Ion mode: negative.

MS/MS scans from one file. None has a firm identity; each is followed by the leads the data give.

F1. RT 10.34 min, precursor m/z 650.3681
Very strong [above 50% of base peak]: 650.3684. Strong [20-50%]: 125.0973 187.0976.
A weak lead: PE 26:2;O3, C31H58NO11P, [M-H]-.
Annotated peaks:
- 125.0973 C8H13O-
- 187.0976 C9H15O4-
- 650.3684 C31H57NO11P- (precursor)

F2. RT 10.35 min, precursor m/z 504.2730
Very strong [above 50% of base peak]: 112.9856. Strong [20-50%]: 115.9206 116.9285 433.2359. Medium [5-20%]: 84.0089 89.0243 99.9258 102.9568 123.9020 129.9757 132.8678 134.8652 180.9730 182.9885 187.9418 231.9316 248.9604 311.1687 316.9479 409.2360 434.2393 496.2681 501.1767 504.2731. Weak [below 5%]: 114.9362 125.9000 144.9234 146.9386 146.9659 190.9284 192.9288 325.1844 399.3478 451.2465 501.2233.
Fragments with one fitting formula: 89.0243 C3H5O3-, 84.0089 C3H2NO2-. Formula: undetermined. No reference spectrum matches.

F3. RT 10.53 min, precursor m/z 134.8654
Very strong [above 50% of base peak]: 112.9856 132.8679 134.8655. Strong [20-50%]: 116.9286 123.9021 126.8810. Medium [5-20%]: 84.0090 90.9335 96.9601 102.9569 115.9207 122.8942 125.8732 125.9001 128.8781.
Likely inorganic or metal-containing ion.
